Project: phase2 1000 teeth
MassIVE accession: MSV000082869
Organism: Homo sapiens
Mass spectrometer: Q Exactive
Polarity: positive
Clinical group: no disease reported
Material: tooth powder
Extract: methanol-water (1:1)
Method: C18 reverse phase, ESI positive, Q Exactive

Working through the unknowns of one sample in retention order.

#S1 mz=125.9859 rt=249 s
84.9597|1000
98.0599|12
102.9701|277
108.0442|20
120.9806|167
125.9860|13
Likely calcium adduct ion: CaC3H4NO2+.

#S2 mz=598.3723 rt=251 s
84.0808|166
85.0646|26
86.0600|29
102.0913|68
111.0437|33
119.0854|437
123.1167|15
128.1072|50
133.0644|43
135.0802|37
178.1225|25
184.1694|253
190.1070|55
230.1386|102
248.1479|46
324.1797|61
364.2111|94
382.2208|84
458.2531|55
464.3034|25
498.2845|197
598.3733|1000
Formula candidates: C35H52NO7+ (97% of fragment height). Assuming C35H52NO7+: peaks explained: 498.2845 C29H40NO6+, 458.2531 C26H36NO6+, 382.2208 C20H32NO6+, 364.2111 C20H30NO5+, 324.1797 C17H26NO5+, 248.1479 C11H22NO5+, 230.1386 C11H20NO4+, 190.1070 C8H16NO4+, 184.1694 C11H22NO+, 178.1225 C11H16NO+, 135.0802 C9H11O+, 133.0644 C9H9O+, 128.1072 C7H14NO+, 119.0854 C9H11+, 111.0437 C6H7O2+, 102.0913 C5H12NO+, 86.0600 C4H8NO+, 85.0646 C5H9O+, 84.0808 C5H10N+.

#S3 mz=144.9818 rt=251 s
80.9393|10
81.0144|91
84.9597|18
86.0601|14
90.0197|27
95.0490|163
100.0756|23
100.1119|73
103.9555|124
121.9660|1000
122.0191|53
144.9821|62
Likely inorganic or metal-containing ion.

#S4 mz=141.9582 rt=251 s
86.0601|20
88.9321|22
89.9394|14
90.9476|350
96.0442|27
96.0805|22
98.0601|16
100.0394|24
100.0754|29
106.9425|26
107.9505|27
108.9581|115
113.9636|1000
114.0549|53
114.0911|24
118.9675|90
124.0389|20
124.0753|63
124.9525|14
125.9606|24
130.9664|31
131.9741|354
Likely iron adduct ion: FeC3H4NO2+.

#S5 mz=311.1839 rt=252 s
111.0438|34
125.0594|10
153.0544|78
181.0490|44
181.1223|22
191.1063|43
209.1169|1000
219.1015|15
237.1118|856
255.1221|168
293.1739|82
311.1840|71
Ion formula probably C17H27O5+.
Annotated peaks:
- 153.0544 C8H9O3+
- 181.0490 C9H9O4+
- 191.1063 C12H15O2+
- 209.1169 C12H17O3+
- 237.1118 C13H17O4+ loss of C4H10O
- 255.1221 C13H19O5+ loss of C4H8
- 293.1739 C17H25O4+ loss of H2O
- 311.1840 C17H27O5+ (precursor)

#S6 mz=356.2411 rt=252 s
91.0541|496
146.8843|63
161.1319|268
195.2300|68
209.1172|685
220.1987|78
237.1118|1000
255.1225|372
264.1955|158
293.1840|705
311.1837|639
Likely formula C19H30O5 ([M+NH4]+, ion C19H34NO5+). A better scan would help confirm this.
Annotated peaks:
- 91.0541 C7H7+
- 161.1319 C12H17+
- 209.1172 C12H17O3+
- 255.1225 C13H19O5+
- 264.1955 C16H26NO2+ loss of C3H8O3
- 311.1837 C17H27O5+ loss of C2H7N

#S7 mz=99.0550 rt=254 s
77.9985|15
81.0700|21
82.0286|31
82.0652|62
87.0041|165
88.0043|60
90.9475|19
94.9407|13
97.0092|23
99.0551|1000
Likely formula C4H6N2O ([M+H]+, ion C4H7N2O+).

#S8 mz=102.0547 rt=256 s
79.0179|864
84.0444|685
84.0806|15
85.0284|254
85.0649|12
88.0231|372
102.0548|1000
Likely formula C4H7NO2 ([M+H]+, ion C4H8NO2+).

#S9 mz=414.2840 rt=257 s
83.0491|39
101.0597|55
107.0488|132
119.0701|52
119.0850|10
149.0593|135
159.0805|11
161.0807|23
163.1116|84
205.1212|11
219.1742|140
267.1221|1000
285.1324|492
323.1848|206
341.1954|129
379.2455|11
The ion is C22H40NO6+. Some main peaks are unassigned, so the spectrum may be mixed.

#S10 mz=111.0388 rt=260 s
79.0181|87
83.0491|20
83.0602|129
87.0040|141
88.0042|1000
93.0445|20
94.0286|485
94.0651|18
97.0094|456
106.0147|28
Not annotated.

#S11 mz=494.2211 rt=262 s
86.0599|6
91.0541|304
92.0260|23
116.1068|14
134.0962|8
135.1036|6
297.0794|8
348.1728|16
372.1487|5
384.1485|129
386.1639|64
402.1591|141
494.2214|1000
Formula candidates: C25H36NO7S+ (100% of fragment height). Small ions: 91.0541 C7H7+. Commonly read as 91.0541 (benzyl or tropylium), though other structures fit.

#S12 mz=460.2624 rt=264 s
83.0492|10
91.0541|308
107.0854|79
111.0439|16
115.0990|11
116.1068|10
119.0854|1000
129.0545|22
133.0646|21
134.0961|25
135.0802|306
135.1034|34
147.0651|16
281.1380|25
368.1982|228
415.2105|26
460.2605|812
Small ions: 135.0802 C9H11O+, 119.0854 C9H11+, 107.0854 C8H11+, 91.0541 C7H7+. Commonly read as 91.0541 (benzyl or tropylium), though other structures fit.

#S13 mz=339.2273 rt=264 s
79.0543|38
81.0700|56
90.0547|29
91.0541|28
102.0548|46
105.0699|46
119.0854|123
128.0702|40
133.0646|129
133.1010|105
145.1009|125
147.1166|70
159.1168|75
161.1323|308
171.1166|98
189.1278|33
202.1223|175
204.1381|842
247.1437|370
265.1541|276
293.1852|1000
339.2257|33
Likely formula C18H30N2O4 ([M+H]+, ion C18H31N2O4+).
Annotated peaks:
- 81.0700 C6H9+
- 102.0548 C4H8NO2+
- 105.0699 C8H9+
- 119.0854 C9H11+
- 128.0702 C6H10NO2+
- 133.0646 C9H9O+
- 133.1010 C10H13+
- 145.1009 C11H13+
- 147.1166 C11H15+
- 159.1168 C12H15+
- 161.1323 C12H17+
- 171.1166 C13H15+
- 204.1381 C13H18NO+
- 265.1541 C14H21N2O3+ loss of C4H10O
- 293.1852 C16H25N2O3+ loss of C2H6O
- 339.2257 C18H31N2O4+ (precursor)

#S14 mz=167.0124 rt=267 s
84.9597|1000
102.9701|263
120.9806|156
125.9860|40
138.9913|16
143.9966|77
Likely inorganic or metal-containing ion.

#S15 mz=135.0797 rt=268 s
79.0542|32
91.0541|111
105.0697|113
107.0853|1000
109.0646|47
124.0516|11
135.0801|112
Likely formula C9H10O ([M+H]+, ion C9H11O+). Likely class: Benzene and substituted derivatives.
Structure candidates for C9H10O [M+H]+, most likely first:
- 3,4-Dimethylbenzaldehyde, Cc1ccc(C=O)cc1C, p=15%
- 2,4-Dimethylbenzaldehyde, Cc1ccc(C=O)c(C)c1, p=7%
- 3,5-Dimethylbenzaldehyde, Cc1cc(C)cc(C=O)c1, p=4%
- something else, p=74%
Annotated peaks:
- 91.0541 C7H7+ loss of C2H4O
- 105.0697 C8H9+ loss of CH2O
- 107.0853 C8H11+ loss of CO
- 109.0646 C7H9O+ loss of C2H2
- 135.0801 C9H11O+ (precursor)
